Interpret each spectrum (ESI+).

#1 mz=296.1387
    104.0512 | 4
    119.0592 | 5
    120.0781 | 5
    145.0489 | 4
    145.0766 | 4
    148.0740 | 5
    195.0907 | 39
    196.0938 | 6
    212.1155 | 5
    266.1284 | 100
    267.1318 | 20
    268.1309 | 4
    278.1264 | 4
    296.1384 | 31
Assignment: Tentative composition C17H18N3O2+. Retention 3.2 min.
Assigned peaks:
m/z 119.0592 C7H7N2+
m/z 120.0781 C3H10N3O2+
m/z 148.0740 C9H10NO+
m/z 195.0907 C13H11N2+
m/z 266.1284 C16H16N3O+ (loss of CH2O)
m/z 296.1384 C17H18N3O2+ precursor

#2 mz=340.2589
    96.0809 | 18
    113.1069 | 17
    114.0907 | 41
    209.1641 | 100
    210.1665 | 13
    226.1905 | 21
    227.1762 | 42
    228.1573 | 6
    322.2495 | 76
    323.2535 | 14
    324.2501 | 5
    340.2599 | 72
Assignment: [M+H]+ of C18H33N3O3; best candidate, uncertain: O=C1CCCCCNC(=O)CCCCCNC(=O)CCCCCN1. Class: Lactams. Retention 3.4 min.
Assigned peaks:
m/z 96.0809 C6H10N+
m/z 113.1069 C6H13N2+
m/z 114.0907 C6H12NO+
m/z 209.1641 C12H21N2O+
m/z 226.1905 C12H24N3O+
m/z 227.1762 C12H23N2O2+
m/z 228.1573 C12H22NO3+
m/z 322.2495 C18H32N3O2+ (loss of H2O)
m/z 340.2599 C18H34N3O3+ precursor
Possible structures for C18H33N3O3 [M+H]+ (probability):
O=C1CCCCCNC(=O)CCCCCNC(=O)CCCCCN1, p=0.61
something else, p=0.39

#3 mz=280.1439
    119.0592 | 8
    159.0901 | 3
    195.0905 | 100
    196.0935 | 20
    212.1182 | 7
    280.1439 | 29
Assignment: Likely formula C17H17N3O ([M+H]+, ion C17H18N3O+). Retention 4.0 min.
Assigned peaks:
m/z 119.0592 C7H7N2+
m/z 195.0905 C13H11N2+ (loss of C4H7NO)
m/z 212.1182 C13H14N3+ (loss of C4H4O)
m/z 280.1439 C17H18N3O+ precursor
Possible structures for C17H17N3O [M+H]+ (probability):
CN1CCN2c3ncccc3Cc3ccccc3C2C1=O, p=0.22
something else, p=0.78

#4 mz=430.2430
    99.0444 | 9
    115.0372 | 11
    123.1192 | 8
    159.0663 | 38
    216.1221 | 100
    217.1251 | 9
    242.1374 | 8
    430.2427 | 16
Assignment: [M+H]+ of C21H35NO8, probably COC(=O)CCC(=O)OCCN1C(C)(C)CC(OC(=O)CCC(=O)OC)CC1(C)C. Class: Carboxylic acids and derivatives. Retention 4.1 min.
Assigned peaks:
m/z 99.0444 C5H7O2+
m/z 115.0372 C5H7O3+ (*C(=O)CCC(=O)OC)
m/z 159.0663 C7H11O4+ (*CCOC(=O)CCC(=O)OC)
m/z 216.1221 C10H18NO4+
m/z 242.1374 C12H20NO4+
m/z 430.2427 C21H36NO8+ precursor
Possible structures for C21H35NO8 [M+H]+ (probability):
COC(=O)CCC(=O)OCCN1C(C)(C)CC(OC(=O)CCC(=O)OC)CC1(C)C, p=0.78
something else, p=0.22

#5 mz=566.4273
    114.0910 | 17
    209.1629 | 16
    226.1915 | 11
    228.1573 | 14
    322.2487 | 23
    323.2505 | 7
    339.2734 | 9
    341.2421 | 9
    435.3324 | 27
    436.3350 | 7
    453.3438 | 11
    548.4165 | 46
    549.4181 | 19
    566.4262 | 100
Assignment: Likely formula C30H55N5O5 ([M+H]+, ion C30H56N5O5+). Retention 4.1 min.
Assigned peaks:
m/z 114.0910 C6H12NO+
m/z 226.1915 C12H24N3O+
m/z 228.1573 C12H22NO3+
m/z 322.2487 C18H32N3O2+
m/z 339.2734 C18H35N4O2+
m/z 341.2421 C18H33N2O4+
m/z 548.4165 C30H54N5O4+ (loss of H2O)
m/z 566.4262 C30H56N5O5+ precursor
Possible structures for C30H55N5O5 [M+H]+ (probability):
O=C1CCCCCNC(=O)CCCCCNC(=O)CCCCCNC(=O)CCCCCNC(=O)CCCCCN1, p=0.45
something else, p=0.55

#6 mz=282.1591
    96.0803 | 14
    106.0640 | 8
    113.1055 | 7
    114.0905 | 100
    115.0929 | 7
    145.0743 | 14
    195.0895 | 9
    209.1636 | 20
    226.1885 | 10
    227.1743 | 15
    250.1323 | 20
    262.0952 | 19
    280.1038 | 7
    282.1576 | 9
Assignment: Mass differences fit CH4O to 250.1323. By mass alone: 113.1055 C6H13N2+. No formula scored well. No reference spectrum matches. Retention 4.1 min.

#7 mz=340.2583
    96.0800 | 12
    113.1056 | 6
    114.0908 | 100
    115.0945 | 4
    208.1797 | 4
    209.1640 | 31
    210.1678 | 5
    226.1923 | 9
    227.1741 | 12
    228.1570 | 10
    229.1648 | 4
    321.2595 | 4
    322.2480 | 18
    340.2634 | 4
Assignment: Tentatively O=C1CCCCCNC(=O)CCCCCNC(=O)CCCCCN1 or a related isomer (C18H33N3O3, [M+H]+). Retention 4.3 min.
Assigned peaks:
m/z 96.0800 C6H10N+
m/z 113.1056 C6H13N2+
m/z 114.0908 C6H12NO+
m/z 208.1797 C12H22N3+
m/z 209.1640 C12H21N2O+
m/z 226.1923 C12H24N3O+
m/z 227.1741 C12H23N2O2+
m/z 228.1570 C12H22NO3+
m/z 322.2480 C18H32N3O2+ (loss of H2O)
Possible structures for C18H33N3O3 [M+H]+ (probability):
O=C1CCCCCNC(=O)CCCCCNC(=O)CCCCCN1, p=0.42
something else, p=0.58

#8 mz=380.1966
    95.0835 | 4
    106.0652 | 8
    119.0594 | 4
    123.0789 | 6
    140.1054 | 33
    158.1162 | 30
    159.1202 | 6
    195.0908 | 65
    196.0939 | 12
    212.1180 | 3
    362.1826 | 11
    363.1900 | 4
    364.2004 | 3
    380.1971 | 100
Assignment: No formula scored well. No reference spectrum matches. Retention 4.8 min.

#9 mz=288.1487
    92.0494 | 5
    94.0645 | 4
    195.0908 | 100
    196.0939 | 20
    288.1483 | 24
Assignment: [M+H]+ of C19H17N3; best candidate, uncertain: Triphenylguanidine, c1ccc(N=C(Nc2ccccc2)Nc2ccccc2)cc1. Retention 4.9 min.
Assigned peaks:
m/z 92.0494 C6H6N+
m/z 195.0908 C13H11N2+ (loss of C6H7N)
m/z 288.1483 C19H18N3+ precursor
Possible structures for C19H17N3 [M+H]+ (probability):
Triphenylguanidine, c1ccc(N=C(Nc2ccccc2)Nc2ccccc2)cc1, p=0.65
something else, p=0.35

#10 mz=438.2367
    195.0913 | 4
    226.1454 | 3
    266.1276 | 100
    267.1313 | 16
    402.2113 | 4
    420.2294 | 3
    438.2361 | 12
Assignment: Tentative formulas, best first: C25H32N3O4+ (94% of fragment height); C23H33N3NaO4+ (100% of fragment height). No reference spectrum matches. Retention 4.9 min.

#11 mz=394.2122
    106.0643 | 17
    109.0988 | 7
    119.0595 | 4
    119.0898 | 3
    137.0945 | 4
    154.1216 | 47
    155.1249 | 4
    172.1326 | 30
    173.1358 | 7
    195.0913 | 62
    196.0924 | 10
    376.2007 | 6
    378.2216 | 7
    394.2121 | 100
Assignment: Likely formula C23H27N3O3 ([M+H]+, ion C23H28N3O3+). Retention 5.1 min.
Assigned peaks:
m/z 106.0643 C7H8N+
m/z 119.0595 C7H7N2+
m/z 154.1216 C9H16NO+
m/z 172.1326 C9H18NO2+
m/z 195.0913 C13H11N2+
m/z 376.2007 C23H26N3O2+ (loss of H2O)
m/z 394.2121 C23H28N3O3+ precursor
Possible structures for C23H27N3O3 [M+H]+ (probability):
CC(C)CCC1(C(=O)NC(=Nc2ccccc2)Nc2ccccc2)CCOC1=O, p=0.44
something else, p=0.56

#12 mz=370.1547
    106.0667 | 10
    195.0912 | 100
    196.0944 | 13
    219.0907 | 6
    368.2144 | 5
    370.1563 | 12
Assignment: Tentative formulas, best first: C21H25NO3P+ (90% of fragment height). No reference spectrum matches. Retention 5.2 min.

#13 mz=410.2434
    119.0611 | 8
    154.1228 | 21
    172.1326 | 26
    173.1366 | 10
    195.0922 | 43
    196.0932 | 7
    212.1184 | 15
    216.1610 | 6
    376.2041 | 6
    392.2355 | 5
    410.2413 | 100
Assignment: Mass differences fit H2O to 392.2355. Tentative formulas, best first: C21H36N3O3S+ (100% of fragment height). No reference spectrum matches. Retention 5.2 min.

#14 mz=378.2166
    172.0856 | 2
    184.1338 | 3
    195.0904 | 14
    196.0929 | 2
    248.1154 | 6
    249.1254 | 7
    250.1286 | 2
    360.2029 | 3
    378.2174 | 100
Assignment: Mass differences fit H2O to 360.2029. No formula scored well. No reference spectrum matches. Retention 5.5 min.

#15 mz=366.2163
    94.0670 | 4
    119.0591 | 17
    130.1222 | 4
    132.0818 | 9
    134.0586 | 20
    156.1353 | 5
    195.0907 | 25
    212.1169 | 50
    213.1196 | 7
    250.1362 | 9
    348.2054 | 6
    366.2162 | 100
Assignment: Likely formula C22H27N3O2 ([M+H]+, ion C22H28N3O2+). Retention 5.6 min.
Assigned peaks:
m/z 119.0591 C7H7N2+
m/z 130.1222 C7H16NO+
m/z 132.0818 C9H10N+
m/z 134.0586 C8H8NO+
m/z 195.0907 C13H11N2+
m/z 212.1169 C13H14N3+
m/z 250.1362 C16H16N3+
m/z 348.2054 C22H26N3O+ (loss of H2O)
m/z 366.2162 C22H28N3O2+ precursor

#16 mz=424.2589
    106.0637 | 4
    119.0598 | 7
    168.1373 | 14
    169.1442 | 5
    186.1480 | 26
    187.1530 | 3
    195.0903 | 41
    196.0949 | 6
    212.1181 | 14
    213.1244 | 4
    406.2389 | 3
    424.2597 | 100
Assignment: Tentative formulas, best first: C25H34N3O3+ (89% of fragment height). The first would be C25H33N3O3 as [M+H]+. If C25H34N3O3+: fragment formulas: 212.1181 C13H14N3+, 195.0903 C13H11N2+, 186.1480 C10H20NO2+, 168.1373 C10H18NO+, 119.0598 C7H7N2+, 106.0637 C7H8N+. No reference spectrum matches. Retention 5.6 min.

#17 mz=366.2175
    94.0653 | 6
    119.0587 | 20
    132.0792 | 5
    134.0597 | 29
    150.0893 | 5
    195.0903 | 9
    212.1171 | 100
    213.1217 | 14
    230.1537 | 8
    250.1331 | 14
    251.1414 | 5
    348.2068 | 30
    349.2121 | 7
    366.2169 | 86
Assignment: Likely formula C22H27N3O2 ([M+H]+, ion C22H28N3O2+). Class: Benzene and substituted derivatives. Retention 6.0 min.
Assigned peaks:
m/z 94.0653 C6H8N+
m/z 119.0587 C7H7N2+
m/z 132.0792 C9H10N+
m/z 134.0597 C8H8NO+
m/z 195.0903 C13H11N2+
m/z 212.1171 C13H14N3+
m/z 230.1537 C15H20NO+
m/z 250.1331 C16H16N3+
m/z 251.1414 C18H19O+
m/z 348.2068 C22H26N3O+ (loss of H2O)
m/z 366.2169 C22H28N3O2+ precursor

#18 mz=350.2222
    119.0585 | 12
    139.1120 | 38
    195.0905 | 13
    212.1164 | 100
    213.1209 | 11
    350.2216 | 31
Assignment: Tentative formulas, best first: C22H28N3O+ (87% of fragment height). The first would be C22H27N3O as [M+H]+. If C22H28N3O+: peaks explained: 212.1164 C13H14N3+, 195.0905 C13H11N2+, 139.1120 C9H15O+, 119.0585 C7H7N2+. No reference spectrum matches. Retention 6.1 min.

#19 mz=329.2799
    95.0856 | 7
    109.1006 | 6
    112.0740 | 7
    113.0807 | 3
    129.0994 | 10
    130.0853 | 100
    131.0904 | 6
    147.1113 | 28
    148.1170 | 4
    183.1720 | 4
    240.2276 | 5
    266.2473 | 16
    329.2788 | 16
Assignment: Tentatively Lys-C12:0, CCCCCCCCCCCC(=O)NC(CCCCN)C(=O)O or a related isomer (C18H36N2O3, [M+H]+). Class: Carboxylic acids and derivatives. Retention 6.1 min.
Assigned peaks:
m/z 95.0856 C7H11+
m/z 109.1006 C8H13+
m/z 112.0740 C6H10NO+
m/z 130.0853 C6H12NO2+
m/z 147.1113 C6H15N2O2+
m/z 266.2473 C17H32NO+ (loss of CH5NO2)
m/z 329.2788 C18H37N2O3+ precursor
Possible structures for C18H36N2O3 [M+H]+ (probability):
Lys-C12:0, CCCCCCCCCCCC(=O)NC(CCCCN)C(=O)O, p=0.52
something else, p=0.48

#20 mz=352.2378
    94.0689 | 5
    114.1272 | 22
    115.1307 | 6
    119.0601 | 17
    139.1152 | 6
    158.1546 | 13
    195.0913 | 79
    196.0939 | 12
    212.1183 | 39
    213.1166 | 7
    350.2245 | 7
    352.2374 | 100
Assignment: Tentative formulas, best first: C22H30N3O+ (75% of fragment height). The first would be C22H29N3O as [M+H]+. If C22H30N3O+: peaks explained: 212.1183 C13H14N3+, 195.0913 C13H11N2+, 158.1546 C9H20NO+, 119.0601 C7H7N2+, 114.1272 C7H16N+. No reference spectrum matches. Retention 6.3 min.

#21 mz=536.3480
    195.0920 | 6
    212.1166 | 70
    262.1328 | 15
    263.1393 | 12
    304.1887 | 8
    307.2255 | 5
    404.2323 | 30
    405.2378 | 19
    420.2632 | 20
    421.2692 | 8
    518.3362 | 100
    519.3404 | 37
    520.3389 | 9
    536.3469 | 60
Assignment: Mass differences fit H2O to 518.3362. Tentative formulas, best first: C32H46N3O4+ (93% of fragment height). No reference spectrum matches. Retention 7.4 min.

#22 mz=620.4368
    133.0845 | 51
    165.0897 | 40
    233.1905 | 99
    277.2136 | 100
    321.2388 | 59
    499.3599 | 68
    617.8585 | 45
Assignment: Tentative composition C32H62NO10+. Class: Phenol ethers. Retention 8.1 min.
Assigned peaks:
m/z 133.0845 C6H13O3+
m/z 165.0897 C10H13O2+
m/z 233.1905 C16H25O+
m/z 277.2136 C18H29O2+
m/z 321.2388 C20H33O3+
m/z 499.3599 C28H51O7+
Possible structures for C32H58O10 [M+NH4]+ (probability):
CCCCCCCCc1ccc(OCCOCCOCCOCCOCCOCCOCCOCCOCCO)cc1, p=0.20
CC(C)CCCCCc1ccc(OCCOCCOCCOCCOCCOCCOCCOCCOCCO)cc1, p=0.04
something else, p=0.76

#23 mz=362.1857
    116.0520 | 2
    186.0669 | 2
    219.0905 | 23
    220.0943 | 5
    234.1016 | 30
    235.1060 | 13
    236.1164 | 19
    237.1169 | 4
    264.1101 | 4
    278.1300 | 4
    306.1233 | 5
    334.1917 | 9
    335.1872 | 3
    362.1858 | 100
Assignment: Mass differences fit CO to 334.1917, C4H8 to 306.1233. No formula scored well. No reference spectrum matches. Retention 8.1 min.

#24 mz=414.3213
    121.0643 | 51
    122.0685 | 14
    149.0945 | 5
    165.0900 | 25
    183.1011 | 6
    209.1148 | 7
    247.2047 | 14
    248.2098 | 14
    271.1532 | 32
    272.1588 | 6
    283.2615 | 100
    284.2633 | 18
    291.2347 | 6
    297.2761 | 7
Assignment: Tentative composition C23H44NO5+. Retention 8.6 min.
Assigned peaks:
m/z 121.0643 C8H9O+
m/z 149.0945 C10H13O+
m/z 165.0900 C10H13O2+
m/z 183.1011 C10H15O3+
m/z 209.1148 C12H17O3+
m/z 271.1532 C14H23O5+
m/z 283.2615 C18H35O2+
m/z 297.2761 C19H37O2+

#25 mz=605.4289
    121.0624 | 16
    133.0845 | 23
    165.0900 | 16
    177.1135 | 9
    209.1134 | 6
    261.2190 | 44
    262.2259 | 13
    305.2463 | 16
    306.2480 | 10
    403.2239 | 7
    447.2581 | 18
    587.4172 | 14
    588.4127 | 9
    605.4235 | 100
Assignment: Likely Polidocanol, CCCCCCCCCCCCOCCOCCOCCOCCOCCOCCOCCOCCOCCO or a close isomer (C30H62O10, [M+Na]+). A better scan would help confirm this. Retention 8.6 min.
Assigned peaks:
m/z 133.0845 C6H13O3+
m/z 177.1135 C8H17O4+
m/z 447.2581 C20H40NaO9+
m/z 587.4172 C30H60NaO9+ (loss of H2O)
m/z 605.4235 C30H62NaO10+ precursor
Possible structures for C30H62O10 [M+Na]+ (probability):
Polidocanol, CCCCCCCCCCCCOCCOCCOCCOCCOCCOCCOCCOCCOCCO, p=0.73
something else, p=0.27

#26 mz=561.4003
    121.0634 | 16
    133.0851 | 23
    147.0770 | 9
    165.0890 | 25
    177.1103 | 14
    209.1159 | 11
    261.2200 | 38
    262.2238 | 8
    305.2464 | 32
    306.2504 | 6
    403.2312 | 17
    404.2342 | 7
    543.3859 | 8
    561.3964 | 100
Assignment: Tentative composition C28H58NaO9+. A better scan would help confirm this. Retention 8.7 min.
Assigned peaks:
m/z 133.0851 C6H13O3+
m/z 177.1103 C8H17O4+
m/z 403.2312 C18H36NaO8+
m/z 543.3859 C28H56NaO8+ (loss of H2O)
m/z 561.3964 C28H58NaO9+ precursor
Possible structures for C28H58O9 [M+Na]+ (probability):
Octaethylene glycol monododecyl ether, CCCCCCCCCCCCOCCOCCOCCOCCOCCOCCOCCOCCO, p=0.39
something else, p=0.61

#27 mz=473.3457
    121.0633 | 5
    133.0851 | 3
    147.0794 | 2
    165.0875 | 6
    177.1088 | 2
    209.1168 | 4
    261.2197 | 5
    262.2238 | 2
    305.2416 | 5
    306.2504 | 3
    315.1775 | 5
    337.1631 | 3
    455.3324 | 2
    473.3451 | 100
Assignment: Tentatively Hexaethylene glycol monododecyl ether, CCCCCCCCCCCCOCCOCCOCCOCCOCCOCCO or a related isomer (C24H50O7, [M+Na]+). Class: Organooxygen compounds. This ion alone may not settle the call. Retention 8.7 min.
Assigned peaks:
m/z 315.1775 C14H28NaO6+
m/z 455.3324 C24H48NaO6+ (loss of H2O)
m/z 473.3451 C24H50NaO7+ precursor

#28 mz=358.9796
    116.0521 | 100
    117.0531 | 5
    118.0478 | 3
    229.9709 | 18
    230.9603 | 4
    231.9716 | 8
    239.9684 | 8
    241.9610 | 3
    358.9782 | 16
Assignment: Likely aluminium adduct ion: AlC15H8O7S+. Retention 8.8 min.

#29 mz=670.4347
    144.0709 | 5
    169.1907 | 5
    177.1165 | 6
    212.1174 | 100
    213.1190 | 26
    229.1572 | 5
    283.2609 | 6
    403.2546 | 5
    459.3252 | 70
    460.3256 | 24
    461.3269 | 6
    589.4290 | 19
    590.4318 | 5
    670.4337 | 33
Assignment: Tentative formulas, best first: C36H66NO6P2+ (96% of fragment height). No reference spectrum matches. Retention 9.1 min.

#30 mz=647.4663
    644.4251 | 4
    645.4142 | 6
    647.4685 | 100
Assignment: Tentative composition C33H68NaO10+. This ion alone may not settle the call. Retention 9.5 min.

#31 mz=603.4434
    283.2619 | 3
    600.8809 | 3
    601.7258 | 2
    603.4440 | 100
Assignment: Tentative composition C31H64NaO9+. A better scan would help confirm this. Retention 9.6 min.

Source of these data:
Study organism: Homo sapiens
Mass spectrometer: maXis
Material: child mattress dust
Health: no asthma
Study: Mattress Dust
